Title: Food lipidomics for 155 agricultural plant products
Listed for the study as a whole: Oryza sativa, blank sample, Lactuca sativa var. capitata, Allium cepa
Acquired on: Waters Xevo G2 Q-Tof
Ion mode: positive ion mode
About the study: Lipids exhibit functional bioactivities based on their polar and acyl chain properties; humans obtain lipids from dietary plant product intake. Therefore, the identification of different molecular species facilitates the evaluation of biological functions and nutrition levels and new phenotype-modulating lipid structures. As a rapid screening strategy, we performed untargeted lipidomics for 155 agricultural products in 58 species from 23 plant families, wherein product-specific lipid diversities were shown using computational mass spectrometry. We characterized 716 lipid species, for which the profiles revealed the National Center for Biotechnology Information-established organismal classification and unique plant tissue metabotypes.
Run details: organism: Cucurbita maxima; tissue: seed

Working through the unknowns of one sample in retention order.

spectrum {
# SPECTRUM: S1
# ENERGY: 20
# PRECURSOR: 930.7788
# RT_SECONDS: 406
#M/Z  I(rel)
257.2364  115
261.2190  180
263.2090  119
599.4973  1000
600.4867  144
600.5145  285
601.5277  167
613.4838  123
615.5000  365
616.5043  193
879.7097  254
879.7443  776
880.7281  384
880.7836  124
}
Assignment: Best ion formula, uncertain: C57H104NO8+. A better scan would help confirm this.

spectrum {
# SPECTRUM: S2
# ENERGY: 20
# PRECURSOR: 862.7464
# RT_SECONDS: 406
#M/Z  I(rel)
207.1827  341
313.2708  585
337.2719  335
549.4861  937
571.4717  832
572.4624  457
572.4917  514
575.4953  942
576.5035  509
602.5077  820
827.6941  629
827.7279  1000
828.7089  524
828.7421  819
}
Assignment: Best ion formula, uncertain: C53H100NO7+. This spectrum alone may not be enough to confirm it.

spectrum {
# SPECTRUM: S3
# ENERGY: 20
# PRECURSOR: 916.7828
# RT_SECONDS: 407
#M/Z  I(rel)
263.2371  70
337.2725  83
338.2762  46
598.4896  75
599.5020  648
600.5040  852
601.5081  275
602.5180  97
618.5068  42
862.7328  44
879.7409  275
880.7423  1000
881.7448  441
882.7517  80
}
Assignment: Composition C57H104NO7+; not identified further. Class: Glycerolipids. The selected precursor is its M+2 isotope peak. (p = 0.97)

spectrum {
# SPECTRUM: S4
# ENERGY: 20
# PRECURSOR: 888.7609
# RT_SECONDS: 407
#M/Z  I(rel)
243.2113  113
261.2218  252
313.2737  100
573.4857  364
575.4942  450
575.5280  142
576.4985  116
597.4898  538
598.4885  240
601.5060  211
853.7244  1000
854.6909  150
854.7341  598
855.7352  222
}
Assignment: Best ion formula, uncertain: C55H102NO7+. A better scan would help confirm this. (p = 0.79).
Peak formulas, by exact mass: m/z 854.7341 C55H98O6+• | m/z 853.7244 C55H97O6+ | m/z 601.5060 C35H69O7+ | m/z 575.4942 C36H65NO4+• | m/z 573.4857 C37H65O4+ | m/z 313.2737 C19H37O3+ | m/z 261.2218 C18H29O+ | m/z 243.2113 C18H27+

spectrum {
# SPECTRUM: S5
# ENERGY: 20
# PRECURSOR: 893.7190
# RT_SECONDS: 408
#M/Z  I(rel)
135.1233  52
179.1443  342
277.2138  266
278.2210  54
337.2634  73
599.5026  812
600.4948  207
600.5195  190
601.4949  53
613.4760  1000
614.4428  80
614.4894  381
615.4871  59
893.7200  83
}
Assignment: Composition C57H97O7+; not identified further. Class: Glycerolipids. Another ion of the same compound would help confirm this. (p = 0.95).
Peak formulas, by exact mass: m/z 893.7200 C57H97O7+ precursor | m/z 614.4894 C39H66O5+• | m/z 601.4949 C42H65O2+ | m/z 599.5026 C39H67O4+ | m/z 179.1443 C12H19O+

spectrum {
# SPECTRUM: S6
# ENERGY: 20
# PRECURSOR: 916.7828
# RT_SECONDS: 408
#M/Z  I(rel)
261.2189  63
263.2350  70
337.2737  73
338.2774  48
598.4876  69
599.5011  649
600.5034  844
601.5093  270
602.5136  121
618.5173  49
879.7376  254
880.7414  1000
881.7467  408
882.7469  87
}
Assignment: Composition C57H104NO7+; not identified further. Class: Glycerolipids. The selected precursor is its M+2 isotope peak. (p = 0.96)

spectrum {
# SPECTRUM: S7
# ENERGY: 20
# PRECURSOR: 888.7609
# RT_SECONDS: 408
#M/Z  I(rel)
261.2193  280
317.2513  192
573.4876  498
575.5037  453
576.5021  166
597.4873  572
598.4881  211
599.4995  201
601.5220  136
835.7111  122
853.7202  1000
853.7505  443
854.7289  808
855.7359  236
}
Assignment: Composition C55H102NO7+; not identified further. Class: Glycerolipids. (p = 0.98).
Peak formulas, by exact mass: m/z 855.7359 C54H97NO6+• | m/z 854.7289 C54H96NO6+ | m/z 853.7505 C55H99NO5+• | m/z 835.7111 C55H95O5+ | m/z 601.5220 C39H69O4+ | m/z 599.4995 C39H67O4+ | m/z 576.5021 C36H66NO4+ | m/z 575.5037 C37H67O4+ | m/z 573.4876 C37H65O4+

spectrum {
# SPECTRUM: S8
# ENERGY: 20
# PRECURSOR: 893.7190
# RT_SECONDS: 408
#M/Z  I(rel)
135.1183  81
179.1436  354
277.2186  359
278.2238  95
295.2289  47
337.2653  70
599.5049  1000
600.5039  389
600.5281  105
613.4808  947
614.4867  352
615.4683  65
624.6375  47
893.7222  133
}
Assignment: Best ion formula, uncertain: C57H97O7+.
Peak formulas, by exact mass: m/z 893.7222 C57H97O7+ precursor | m/z 613.4808 C39H65O5+ | m/z 599.5049 C39H67O4+ | m/z 295.2289 C18H31O3+ | m/z 179.1436 C12H19O+

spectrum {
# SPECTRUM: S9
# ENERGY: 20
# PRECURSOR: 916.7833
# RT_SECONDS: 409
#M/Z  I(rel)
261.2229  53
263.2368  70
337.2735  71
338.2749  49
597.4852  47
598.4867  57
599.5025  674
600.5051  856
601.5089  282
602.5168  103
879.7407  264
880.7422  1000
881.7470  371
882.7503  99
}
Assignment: Composition C57H104NO7+; not identified further. Class: Glycerolipids. The selected precursor is its M+2 isotope peak. (p = 0.91)

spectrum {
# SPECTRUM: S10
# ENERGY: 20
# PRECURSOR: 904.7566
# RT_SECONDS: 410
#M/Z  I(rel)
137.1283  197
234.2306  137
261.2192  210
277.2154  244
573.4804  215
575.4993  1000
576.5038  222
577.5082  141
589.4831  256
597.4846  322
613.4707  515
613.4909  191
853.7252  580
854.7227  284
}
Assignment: Best ion formula, uncertain: C55H102NO8+. (p = 0.55).
Peak formulas, by exact mass: m/z 854.7227 C54H96NO6+ | m/z 613.4707 C35H65O8+ | m/z 589.4831 C37H65O5+ | m/z 575.4993 C37H67O4+ | m/z 277.2154 C18H29O2+

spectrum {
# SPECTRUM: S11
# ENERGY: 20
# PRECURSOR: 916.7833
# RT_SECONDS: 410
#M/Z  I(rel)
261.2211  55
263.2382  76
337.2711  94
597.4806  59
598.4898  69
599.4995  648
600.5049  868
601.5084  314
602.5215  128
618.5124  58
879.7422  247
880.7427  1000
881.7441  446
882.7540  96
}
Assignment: Composition C57H104NO7+; not identified further. Class: Glycerolipids. The selected precursor is its M+2 isotope peak. (p = 0.97)

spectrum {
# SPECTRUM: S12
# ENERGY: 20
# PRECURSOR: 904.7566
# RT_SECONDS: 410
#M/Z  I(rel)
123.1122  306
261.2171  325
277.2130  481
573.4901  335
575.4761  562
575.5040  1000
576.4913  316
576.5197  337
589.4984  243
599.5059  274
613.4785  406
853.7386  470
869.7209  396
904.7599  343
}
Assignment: Losses from the precursor: H2O + NH3 to 869.7209. No confident formula. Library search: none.

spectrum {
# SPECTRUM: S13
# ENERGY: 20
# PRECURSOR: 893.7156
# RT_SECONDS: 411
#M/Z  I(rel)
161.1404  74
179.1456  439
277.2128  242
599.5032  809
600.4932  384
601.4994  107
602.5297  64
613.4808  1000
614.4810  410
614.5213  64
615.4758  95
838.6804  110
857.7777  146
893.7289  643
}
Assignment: Best ion formula, uncertain: C57H97O7+.
Peak formulas, by exact mass: m/z 893.7289 C57H97O7+ precursor | m/z 838.6804 C57H90O4+• | m/z 613.4808 C39H65O5+ | m/z 599.5032 C39H67O4+

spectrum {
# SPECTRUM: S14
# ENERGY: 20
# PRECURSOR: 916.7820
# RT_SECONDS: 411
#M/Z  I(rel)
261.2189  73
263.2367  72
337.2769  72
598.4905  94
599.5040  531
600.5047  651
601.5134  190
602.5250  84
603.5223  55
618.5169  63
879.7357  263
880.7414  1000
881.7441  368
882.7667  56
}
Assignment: Composition C57H104NO7+; not identified further. Class: Glycerolipids. The selected precursor is its M+2 isotope peak. (p = 0.97)

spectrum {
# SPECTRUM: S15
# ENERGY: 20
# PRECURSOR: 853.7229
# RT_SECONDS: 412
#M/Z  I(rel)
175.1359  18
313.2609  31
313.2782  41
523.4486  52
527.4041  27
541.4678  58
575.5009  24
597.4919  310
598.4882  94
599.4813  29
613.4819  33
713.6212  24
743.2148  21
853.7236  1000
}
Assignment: Best ion formula, uncertain: C55H97O6+.
Peak formulas, by exact mass: m/z 853.7236 C55H97O6+ precursor | m/z 613.4819 C39H65O5+ | m/z 597.4919 C39H65O4+ | m/z 575.5009 C37H67O4+ | m/z 523.4486 C36H59O2+

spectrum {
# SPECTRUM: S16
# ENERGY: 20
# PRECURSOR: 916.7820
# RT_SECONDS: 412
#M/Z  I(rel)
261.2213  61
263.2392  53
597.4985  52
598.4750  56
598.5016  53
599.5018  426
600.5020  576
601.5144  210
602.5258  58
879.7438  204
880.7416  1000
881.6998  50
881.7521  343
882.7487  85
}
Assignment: Composition C57H104NO7+; not identified further. Class: Glycerolipids. The selected precursor is its M+2 isotope peak. (p = 0.96)

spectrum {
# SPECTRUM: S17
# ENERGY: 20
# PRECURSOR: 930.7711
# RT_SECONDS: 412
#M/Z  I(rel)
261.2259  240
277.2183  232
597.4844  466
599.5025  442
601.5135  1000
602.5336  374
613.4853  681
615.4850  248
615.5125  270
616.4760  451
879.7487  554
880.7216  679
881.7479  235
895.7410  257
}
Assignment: Best ion formula, uncertain: C57H104NO8+. (p = 0.74).
Peak formulas, by exact mass: m/z 895.7410 C57H99O7+ | m/z 881.7479 C56H99NO6+• | m/z 880.7216 C56H96O7+• | m/z 616.4760 C34H66NO8+ | m/z 615.4850 C35H67O8+ | m/z 613.4853 C39H65O5+ | m/z 602.5336 C35H72NO6+ | m/z 599.5025 C39H67O4+ | m/z 597.4844 C39H65O4+ | m/z 277.2183 C18H29O2+

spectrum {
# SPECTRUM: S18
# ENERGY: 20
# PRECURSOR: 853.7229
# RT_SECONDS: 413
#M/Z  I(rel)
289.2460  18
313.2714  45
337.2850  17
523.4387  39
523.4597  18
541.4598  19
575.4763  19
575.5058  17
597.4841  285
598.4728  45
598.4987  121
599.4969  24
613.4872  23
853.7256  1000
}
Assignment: C55H97O6+; most likely C55H96O6 as [M+H]+. No structure assigned. Class: Glycerolipids. (p = 0.74).
Peak formulas, by exact mass: m/z 853.7256 C55H97O6+ precursor | m/z 613.4872 C39H65O5+ | m/z 598.4987 C39H66O4+• | m/z 597.4841 C39H65O4+ | m/z 575.5058 C37H67O4+ | m/z 541.4598 C36H61O3+ | m/z 523.4387 C32H59O5+ | m/z 313.2714 C19H37O3+

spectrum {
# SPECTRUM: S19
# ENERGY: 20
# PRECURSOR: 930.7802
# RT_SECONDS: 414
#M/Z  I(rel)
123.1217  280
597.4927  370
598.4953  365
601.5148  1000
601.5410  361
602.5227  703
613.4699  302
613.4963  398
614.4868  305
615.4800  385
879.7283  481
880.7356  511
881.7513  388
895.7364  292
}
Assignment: Best ion formula, uncertain: C57H104NO8+. A better scan would help confirm this. (p = 0.72).
Peak formulas, by exact mass: m/z 895.7364 C57H99O7+ | m/z 881.7513 C56H99NO6+• | m/z 880.7356 C56H98NO6+ | m/z 879.7283 C56H97NO6+• | m/z 615.4800 C35H67O8+ | m/z 614.4868 C39H66O5+• | m/z 613.4699 C35H65O8+ | m/z 602.5227 C39H70O4+• | m/z 601.5410 C36H73O6+ | m/z 601.5148 C39H69O4+ | m/z 598.4953 C39H66O4+•

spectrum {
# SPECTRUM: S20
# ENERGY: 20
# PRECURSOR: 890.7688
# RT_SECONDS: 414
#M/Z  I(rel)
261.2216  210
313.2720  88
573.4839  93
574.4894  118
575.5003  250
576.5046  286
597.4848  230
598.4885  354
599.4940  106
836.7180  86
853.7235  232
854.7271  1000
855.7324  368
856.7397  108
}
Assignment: Best ion formula, uncertain: C55H102NO7+. Class: Glycerolipids. The selected precursor is its M+2 isotope peak. (p = 0.84)

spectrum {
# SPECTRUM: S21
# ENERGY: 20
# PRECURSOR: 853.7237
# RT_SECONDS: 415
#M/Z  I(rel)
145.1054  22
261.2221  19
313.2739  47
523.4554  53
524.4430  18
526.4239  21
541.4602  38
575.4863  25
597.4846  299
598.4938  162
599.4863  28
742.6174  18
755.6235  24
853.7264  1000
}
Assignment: C55H97O6+; most likely C55H96O6 as [M+H]+. No structure assigned. (p = 0.83).
Peak formulas, by exact mass: m/z 853.7264 C55H97O6+ precursor | m/z 755.6235 C48H83O6+ | m/z 598.4938 C39H66O4+• | m/z 597.4846 C39H65O4+ | m/z 541.4602 C36H61O3+ | m/z 313.2739 C19H37O3+ | m/z 261.2221 C18H29O+

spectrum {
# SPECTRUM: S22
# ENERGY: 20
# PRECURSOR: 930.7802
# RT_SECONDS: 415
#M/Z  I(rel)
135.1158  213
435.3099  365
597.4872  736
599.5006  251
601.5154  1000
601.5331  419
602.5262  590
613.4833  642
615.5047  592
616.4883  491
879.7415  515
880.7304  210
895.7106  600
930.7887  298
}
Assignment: Best ion formula, uncertain: C57H104NO8+. A better scan would help confirm this. (p = 0.72).
Peak formulas, by exact mass: m/z 613.4833 C39H65O5+ | m/z 602.5262 C39H70O4+• | m/z 601.5154 C39H69O4+ | m/z 599.5006 C39H67O4+ | m/z 597.4872 C39H65O4+ | m/z 435.3099 C26H43O5+ | m/z 135.1158 C10H15+

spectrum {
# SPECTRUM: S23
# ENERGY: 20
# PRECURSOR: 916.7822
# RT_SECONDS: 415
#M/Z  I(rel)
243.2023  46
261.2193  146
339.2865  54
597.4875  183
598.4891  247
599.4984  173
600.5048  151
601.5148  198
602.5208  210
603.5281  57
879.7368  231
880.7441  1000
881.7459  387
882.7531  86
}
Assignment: Composition C57H104NO7+; not identified further. Class: Glycerolipids. The selected precursor is its M+2 isotope peak. (p = 0.96)

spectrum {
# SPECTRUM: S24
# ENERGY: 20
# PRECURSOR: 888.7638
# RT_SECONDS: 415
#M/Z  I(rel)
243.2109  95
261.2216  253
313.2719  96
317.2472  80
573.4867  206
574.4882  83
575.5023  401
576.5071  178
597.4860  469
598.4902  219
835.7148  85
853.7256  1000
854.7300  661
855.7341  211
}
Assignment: C55H102NO7+; most likely C55H98O7 as [M+NH4]+. No structure assigned. Class: Glycerolipids. (p = 0.92).
Peak formulas, by exact mass: m/z 854.7300 C55H98O6+• | m/z 853.7256 C55H97O6+ | m/z 835.7148 C55H95O5+ | m/z 575.5023 C37H67O4+ | m/z 573.4867 C37H65O4+ | m/z 317.2472 C21H33O2+ | m/z 313.2719 C19H37O3+ | m/z 261.2216 C18H29O+ | m/z 243.2109 C18H27+

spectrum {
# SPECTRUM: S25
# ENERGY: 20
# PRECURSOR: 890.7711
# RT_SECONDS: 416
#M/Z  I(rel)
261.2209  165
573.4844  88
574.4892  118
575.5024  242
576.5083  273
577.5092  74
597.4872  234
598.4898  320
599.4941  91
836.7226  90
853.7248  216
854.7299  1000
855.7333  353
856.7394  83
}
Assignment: C55H104NO7+; most likely C55H100O7 as [M+NH4]+. No structure assigned. Class: Glycerolipids. A better scan would help confirm this. (p = 0.91).
Peak formulas, by exact mass: m/z 854.7299 C55H98O6+• | m/z 576.5083 C37H68O4+• | m/z 575.5024 C37H67O4+ | m/z 573.4844 C37H65O4+ | m/z 261.2209 C18H29O+

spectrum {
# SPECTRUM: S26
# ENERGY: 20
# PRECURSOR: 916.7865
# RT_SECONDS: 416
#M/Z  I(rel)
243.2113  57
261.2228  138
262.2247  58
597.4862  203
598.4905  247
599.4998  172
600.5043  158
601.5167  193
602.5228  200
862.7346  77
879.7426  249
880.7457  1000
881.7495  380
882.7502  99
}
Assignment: C57H106NO7+; most likely C57H102O7 as [M+NH4]+. No structure assigned. Class: Glycerolipids. A better scan would help confirm this. (p = 0.93).
Peak formulas, by exact mass: m/z 880.7457 C57H100O6+• | m/z 602.5228 C39H70O4+• | m/z 601.5167 C39H69O4+ | m/z 599.4998 C39H67O4+ | m/z 261.2228 C18H29O+ | m/z 243.2113 C18H27+

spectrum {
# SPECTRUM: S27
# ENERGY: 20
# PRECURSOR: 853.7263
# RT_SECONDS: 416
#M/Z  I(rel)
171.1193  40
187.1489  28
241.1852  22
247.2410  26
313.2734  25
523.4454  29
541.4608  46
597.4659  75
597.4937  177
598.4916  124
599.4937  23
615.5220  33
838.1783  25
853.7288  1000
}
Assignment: Best ion formula, uncertain: C55H97O6+.

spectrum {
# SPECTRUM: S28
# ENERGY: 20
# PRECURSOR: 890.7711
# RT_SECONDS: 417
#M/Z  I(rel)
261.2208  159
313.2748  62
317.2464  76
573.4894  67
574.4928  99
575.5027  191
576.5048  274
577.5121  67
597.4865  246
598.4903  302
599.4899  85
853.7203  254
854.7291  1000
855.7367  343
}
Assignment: Composition C55H104NO7+; not identified further. A better scan would help confirm this.

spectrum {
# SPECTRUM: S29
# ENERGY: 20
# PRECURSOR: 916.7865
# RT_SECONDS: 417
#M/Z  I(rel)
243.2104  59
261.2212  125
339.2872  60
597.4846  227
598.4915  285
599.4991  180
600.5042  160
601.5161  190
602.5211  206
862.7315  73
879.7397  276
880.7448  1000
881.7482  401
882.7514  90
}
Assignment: C57H106NO7+; most likely C57H102O7 as [M+NH4]+. No structure assigned. Class: Glycerolipids. A better scan would help confirm this. (p = 0.93).
Peak formulas, by exact mass: m/z 880.7448 C57H100O6+• | m/z 601.5161 C39H69O4+ | m/z 599.4991 C39H67O4+ | m/z 598.4915 C39H66O4+• | m/z 339.2872 C21H39O3+ | m/z 261.2212 C18H29O+ | m/z 243.2104 C18H27+
